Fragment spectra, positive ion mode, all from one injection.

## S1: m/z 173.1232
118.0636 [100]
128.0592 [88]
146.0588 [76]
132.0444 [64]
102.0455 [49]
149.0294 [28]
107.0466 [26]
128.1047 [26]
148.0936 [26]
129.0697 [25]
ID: No confident formula. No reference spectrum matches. Observed at 220 s.

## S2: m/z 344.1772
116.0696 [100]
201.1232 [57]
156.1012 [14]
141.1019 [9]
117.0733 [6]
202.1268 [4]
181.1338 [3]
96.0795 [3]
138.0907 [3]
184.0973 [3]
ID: [M+H]+ of C15H25N3O6; a weak lead is Asp-Ile-Pro, CCC(C)C(NC(=O)C(N)CC(=O)O)C(=O)N1CCCC1C(=O)O or something close to it. Likely class: Carboxylic acids and derivatives. Confidence 0.54. Observed at 221 s.
Structure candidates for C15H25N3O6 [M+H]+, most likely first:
  Asp-Ile-Pro, CCC(C)C(NC(=O)C(N)CC(=O)O)C(=O)N1CCCC1C(=O)O, p=54%
  Asp-Leu-Pro, CC(C)CC(NC(=O)C(N)CC(=O)O)C(=O)N1CCCC1C(=O)O, p=5%
  other, p=41%
Peak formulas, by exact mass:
  116.0696 = C5H10NO2+
  141.1019 = C7H13N2O+
  156.1012 = C8H14NO2+ (loss of C7H12N2O4)
  201.1232 = C9H17N2O3+ (loss of C6H9NO3)

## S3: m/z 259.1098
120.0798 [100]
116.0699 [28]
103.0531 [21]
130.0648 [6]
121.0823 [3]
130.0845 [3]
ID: Formula candidates: C11H19N2O3S+ (85% of fragment height). The first would be C11H18N2O3S as [M+H]+. If C11H19N2O3S+: assigned ions: 130.0648 C9H8N+, 120.0798 C8H10N+, 116.0699 C5H10NO2+, 103.0531 C8H7+. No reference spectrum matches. Observed at 221 s.

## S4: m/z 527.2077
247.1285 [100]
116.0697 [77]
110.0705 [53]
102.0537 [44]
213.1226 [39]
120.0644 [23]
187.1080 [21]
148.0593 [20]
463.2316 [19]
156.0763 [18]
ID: C19H36N4O11P+; most likely C19H35N4O11P as [M+H]+. No structure assigned. This scan alone may not settle the call. Confidence 0.90. Observed at 223 s.
Peak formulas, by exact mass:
  102.0537 = C4H8NO2+
  116.0697 = C5H10NO2+
  120.0644 = C4H10NO3+
  148.0593 = C5H10NO4+

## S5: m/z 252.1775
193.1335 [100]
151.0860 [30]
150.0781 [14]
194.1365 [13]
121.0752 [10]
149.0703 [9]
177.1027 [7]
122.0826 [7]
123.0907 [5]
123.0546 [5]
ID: No confident formula. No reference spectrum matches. Observed at 224 s.

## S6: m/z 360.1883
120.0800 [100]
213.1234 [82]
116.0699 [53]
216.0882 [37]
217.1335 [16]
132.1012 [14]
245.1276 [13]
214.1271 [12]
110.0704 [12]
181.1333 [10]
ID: [M+H]+ of C19H25N3O4; probably Phe-Pro-Pro, NC(Cc1ccccc1)C(=O)N1CCCC1C(=O)N1CCCC1C(=O)O or a near isomer. Confidence 0.73. Observed at 227 s.
Structure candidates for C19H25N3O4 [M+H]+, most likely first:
  Phe-Pro-Pro, NC(Cc1ccccc1)C(=O)N1CCCC1C(=O)N1CCCC1C(=O)O, p=73%
  other, p=27%
Peak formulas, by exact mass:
  110.0704 = C5H8N3+
  116.0699 = C5H10NO2+
  120.0800 = C8H10N+
  132.1012 = C6H14NO2+
  181.1333 = C10H17N2O+ (loss of C9H9NO3)
  213.1234 = C10H17N2O3+ (loss of C9H9NO)
  217.1335 = C13H17N2O+ (loss of C6H9NO3)
  245.1276 = C14H17N2O2+ (loss of C5H9NO2)

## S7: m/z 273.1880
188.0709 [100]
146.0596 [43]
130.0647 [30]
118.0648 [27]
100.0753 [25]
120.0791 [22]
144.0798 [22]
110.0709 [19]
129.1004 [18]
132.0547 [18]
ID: No confident formula. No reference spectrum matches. Observed at 228 s.

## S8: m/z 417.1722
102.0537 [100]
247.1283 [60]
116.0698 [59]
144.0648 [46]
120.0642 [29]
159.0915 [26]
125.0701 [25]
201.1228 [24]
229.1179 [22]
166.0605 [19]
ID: Ion formula probably C20H25N4O6+. Confidence 0.56. Observed at 228 s.
Peak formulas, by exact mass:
  102.0537 = C4H8NO2+
  116.0698 = C5H10NO2+
  120.0642 = C4H10NO3+
  125.0701 = C6H9N2O+
  144.0648 = C6H10NO3+
  159.0915 = C10H11N2+
  166.0605 = C7H8N3O2+
  201.1228 = C9H17N2O3+
  229.1179 = C10H17N2O4+ (loss of C10H8N2O2)
  247.1283 = C10H19N2O5+ (loss of C10H6N2O)

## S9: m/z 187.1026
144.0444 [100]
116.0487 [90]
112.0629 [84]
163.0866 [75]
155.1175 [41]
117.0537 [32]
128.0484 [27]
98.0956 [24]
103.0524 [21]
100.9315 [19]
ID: No confident formula. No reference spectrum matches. Observed at 237 s.

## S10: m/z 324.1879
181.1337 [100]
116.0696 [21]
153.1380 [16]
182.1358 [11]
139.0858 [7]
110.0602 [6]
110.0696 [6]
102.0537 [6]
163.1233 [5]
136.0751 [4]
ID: By mass alone: 116.0696 C5H10NO2+, 102.0537 C4H8NO2+. No confident formula. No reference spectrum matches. Observed at 238 s.

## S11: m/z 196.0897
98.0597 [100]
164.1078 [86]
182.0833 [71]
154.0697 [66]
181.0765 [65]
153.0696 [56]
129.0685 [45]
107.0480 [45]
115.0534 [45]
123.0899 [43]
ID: No confident formula. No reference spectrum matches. Observed at 238 s.

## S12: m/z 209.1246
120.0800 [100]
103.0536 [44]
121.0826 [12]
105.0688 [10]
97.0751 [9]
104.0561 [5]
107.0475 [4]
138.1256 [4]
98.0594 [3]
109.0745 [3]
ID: Ion formula probably C11H17N2O2+. Confidence 0.89. Observed at 239 s.
Peak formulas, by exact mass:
  97.0751 = C5H9N2+ (loss of C6H8O2)
  103.0536 = C8H7+ (loss of C3H10N2O2)
  105.0688 = C8H9+ (loss of C3H8N2O2)
  120.0800 = C8H10N+ (loss of C3H7NO2)

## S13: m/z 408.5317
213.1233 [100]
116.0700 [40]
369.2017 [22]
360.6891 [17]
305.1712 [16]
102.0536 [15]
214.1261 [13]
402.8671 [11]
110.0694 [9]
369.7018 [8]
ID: By mass alone: 116.0700 C5H10NO2+, 102.0536 C4H8NO2+. No confident formula. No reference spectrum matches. Observed at 241 s.

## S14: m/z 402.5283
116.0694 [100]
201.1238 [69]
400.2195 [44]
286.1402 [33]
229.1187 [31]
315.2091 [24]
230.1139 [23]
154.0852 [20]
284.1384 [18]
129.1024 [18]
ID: By mass alone: 116.0694 C5H10NO2+. No confident formula. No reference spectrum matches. Observed at 242 s.

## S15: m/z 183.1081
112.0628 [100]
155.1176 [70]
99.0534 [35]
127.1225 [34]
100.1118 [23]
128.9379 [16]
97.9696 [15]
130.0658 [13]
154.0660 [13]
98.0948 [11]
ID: By mass alone: 127.1225 C7H15N2+, 100.1118 C6H14N+, 98.0948 C6H12N+. No confident formula. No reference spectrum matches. Observed at 243 s.

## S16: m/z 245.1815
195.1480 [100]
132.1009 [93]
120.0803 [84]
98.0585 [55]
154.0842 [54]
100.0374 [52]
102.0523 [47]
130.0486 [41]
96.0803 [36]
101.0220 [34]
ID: Formula candidates: C12H25N2O3+ (89% of fragment height). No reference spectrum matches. Observed at 243 s.

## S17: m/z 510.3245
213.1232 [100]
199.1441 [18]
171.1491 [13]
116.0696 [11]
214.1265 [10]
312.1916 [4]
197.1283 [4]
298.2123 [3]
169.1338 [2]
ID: [M+H]+ of C25H43N5O6; probably CC(C)C(N)C(=O)NC(C(=O)NC(C(=O)N1CCCC1C(=O)N1CCCC1C(=O)O)C(C)C)C(C)C or a near isomer. Confidence 0.78. Observed at 245 s.
Structure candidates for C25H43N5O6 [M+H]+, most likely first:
  CC(C)C(N)C(=O)NC(C(=O)NC(C(=O)N1CCCC1C(=O)N1CCCC1C(=O)O)C(C)C)C(C)C, p=78%
  other, p=22%
Peak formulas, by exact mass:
  116.0696 = C5H10NO2+
  171.1491 = C9H19N2O+
  199.1441 = C10H19N2O2+
  213.1232 = C10H17N2O3+
  312.1916 = C15H26N3O4+ (loss of C10H18N2O2)

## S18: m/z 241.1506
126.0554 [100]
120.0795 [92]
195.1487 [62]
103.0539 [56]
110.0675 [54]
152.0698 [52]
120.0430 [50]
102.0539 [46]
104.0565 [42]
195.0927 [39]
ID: By mass alone: 102.0539 C4H8NO2+. Formula candidates: C12H21N2O3+ (73% of fragment height). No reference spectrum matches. Observed at 249 s.

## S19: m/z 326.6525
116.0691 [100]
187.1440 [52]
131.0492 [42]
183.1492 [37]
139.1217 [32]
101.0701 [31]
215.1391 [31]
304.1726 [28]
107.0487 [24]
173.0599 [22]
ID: By mass alone: 116.0691 C5H10NO2+, 101.0701 C4H9N2O+. No confident formula. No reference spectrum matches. Observed at 250 s.

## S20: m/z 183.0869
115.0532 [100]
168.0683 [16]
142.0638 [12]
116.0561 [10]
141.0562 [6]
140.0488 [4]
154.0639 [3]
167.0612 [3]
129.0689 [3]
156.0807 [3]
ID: Formula candidates: C5H16N2O3P+ (53% of fragment height). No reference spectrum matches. Observed at 256 s.

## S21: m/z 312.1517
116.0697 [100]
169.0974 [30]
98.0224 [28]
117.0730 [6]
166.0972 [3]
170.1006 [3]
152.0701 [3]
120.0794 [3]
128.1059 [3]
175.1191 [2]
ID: C14H22N3O5+; most likely C14H21N3O5 as [M+H]+. No structure assigned. Confidence 0.74. Observed at 257 s.
Peak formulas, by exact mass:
  98.0224 = C4H4NO2+
  116.0697 = C5H10NO2+ (loss of C9H12N2O3)
  169.0974 = C8H13N2O2+ (loss of C6H9NO3)

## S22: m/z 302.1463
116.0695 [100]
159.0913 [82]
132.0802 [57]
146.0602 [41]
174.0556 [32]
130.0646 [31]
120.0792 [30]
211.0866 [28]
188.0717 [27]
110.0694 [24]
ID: [M+H]+ of C16H19N3O3; a weak lead is trp-pro, NC(Cc1c[nH]c2ccccc12)C(=O)N1CCCC1C(=O)O or something close to it. This scan alone may not settle the call. Confidence 0.67. Observed at 257 s.
Structure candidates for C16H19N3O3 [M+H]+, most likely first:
  trp-pro, NC(Cc1c[nH]c2ccccc12)C(=O)N1CCCC1C(=O)O, p=67%
  other, p=33%
Peak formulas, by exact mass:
  110.0694 = C5H8N3+ (loss of C11H12O3)
  116.0695 = C5H10NO2+ (loss of C11H10N2O)
  120.0792 = C8H10N+ (loss of C8H10N2O3)
  130.0646 = C9H8N+ (loss of C7H12N2O3)
  132.0802 = C9H10N+ (loss of C7H10N2O3)
  146.0602 = C9H8NO+ (loss of C7H12N2O2)
  159.0913 = C10H11N2+ (loss of C6H9NO3)
  174.0556 = C10H8NO2+ (loss of C6H12N2O)
  188.0717 = C11H10NO2+ (loss of C5H10N2O)
  211.0866 = C13H11N2O+ (loss of C3H9NO2)

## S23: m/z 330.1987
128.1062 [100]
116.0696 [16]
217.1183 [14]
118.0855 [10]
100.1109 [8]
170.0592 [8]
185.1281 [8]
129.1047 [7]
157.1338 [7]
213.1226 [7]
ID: Ion formula probably C15H28N3O5+. Confidence 0.56. Observed at 258 s.
Peak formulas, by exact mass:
  100.1109 = C6H14N+
  116.0696 = C5H10NO2+
  118.0855 = C5H12NO2+
  128.1062 = C7H14NO+
  157.1338 = C8H17N2O+ (loss of C7H11NO4)
  170.0592 = C11H8NO+ (loss of C4H20N2O4)
  185.1281 = C9H17N2O2+ (loss of C6H11NO3)
  213.1226 = C10H17N2O3+ (loss of C5H11NO2)
  217.1183 = C9H17N2O4+ (loss of C6H11NO)

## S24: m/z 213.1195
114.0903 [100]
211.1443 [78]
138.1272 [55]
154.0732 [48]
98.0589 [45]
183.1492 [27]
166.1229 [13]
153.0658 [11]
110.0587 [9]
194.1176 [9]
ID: C10H17N2O3+; most likely C10H16N2O3 as [M+H]+. No structure assigned. Confidence 0.74. Observed at 259 s.
Peak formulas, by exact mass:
  98.0589 = C5H8NO+ (loss of C5H9NO2)
  110.0587 = C6H8NO+ (loss of C4H9NO2)
  114.0903 = C6H12NO+ (loss of C4H5NO2)
  138.1272 = C9H16N+ (loss of CHNO3)
  153.0658 = C7H9N2O2+ (loss of C3H8O)

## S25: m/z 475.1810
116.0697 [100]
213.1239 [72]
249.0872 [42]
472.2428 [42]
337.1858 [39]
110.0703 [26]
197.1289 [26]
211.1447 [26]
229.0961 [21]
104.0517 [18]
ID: By mass alone: 116.0697 C5H10NO2+. No confident formula. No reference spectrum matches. Observed at 260 s.

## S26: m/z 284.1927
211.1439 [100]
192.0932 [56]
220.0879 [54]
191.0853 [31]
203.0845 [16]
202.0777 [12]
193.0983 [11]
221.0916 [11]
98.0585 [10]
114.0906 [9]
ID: No confident formula. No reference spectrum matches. Observed at 260 s.

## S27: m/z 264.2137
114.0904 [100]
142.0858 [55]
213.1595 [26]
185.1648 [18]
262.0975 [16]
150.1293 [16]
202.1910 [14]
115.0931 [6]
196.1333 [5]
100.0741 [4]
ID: Formula candidates: C13H30NO4+ (46% of fragment height). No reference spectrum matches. Observed at 262 s.

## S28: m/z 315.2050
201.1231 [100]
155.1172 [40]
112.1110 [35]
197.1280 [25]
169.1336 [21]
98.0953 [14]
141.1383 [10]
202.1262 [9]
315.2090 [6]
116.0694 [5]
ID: Ion formula probably C15H28N3O4+. Likely class: Carboxylic acids and derivatives. What was isolated is the M+1 isotope of that ion. Confidence 0.87. Observed at 263 s.

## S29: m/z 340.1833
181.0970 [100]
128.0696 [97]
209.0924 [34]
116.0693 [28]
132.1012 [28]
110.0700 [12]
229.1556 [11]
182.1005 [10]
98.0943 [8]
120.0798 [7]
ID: C16H26N3O5+; most likely C16H25N3O5 as [M+H]+. No structure assigned. This scan alone may not settle the call. Confidence 0.83. Observed at 265 s.
Peak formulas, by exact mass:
  98.0943 = C6H12N+
  110.0700 = C5H8N3+
  116.0693 = C5H10NO2+
  120.0798 = C8H10N+
  128.0696 = C6H10NO2+
  132.1012 = C6H14NO2+
  181.0970 = C9H13N2O2+ (loss of C7H13NO3)

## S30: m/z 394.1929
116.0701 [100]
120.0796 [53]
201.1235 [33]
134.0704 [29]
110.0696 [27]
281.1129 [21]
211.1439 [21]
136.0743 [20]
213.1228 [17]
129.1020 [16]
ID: Ion formula probably C17H29N3NaO6+. This ion alone may not settle the call. Confidence 0.69. Observed at 266 s.
Peak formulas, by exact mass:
  116.0701 = C5H10NO2+
  120.0796 = C8H10N+
  134.0704 = C7H8N3+

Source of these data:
Organism or sample type: Photorhabdus or Xenorhabdus
Mass spectrometer: impact
Preparation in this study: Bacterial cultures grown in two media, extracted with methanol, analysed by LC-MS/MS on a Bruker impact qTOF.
Run details: material: bacterial culture extract; extract: methanol; method: Bruker impact qTOF LC-MS/MS
Title: PhotoXeno Thai screen
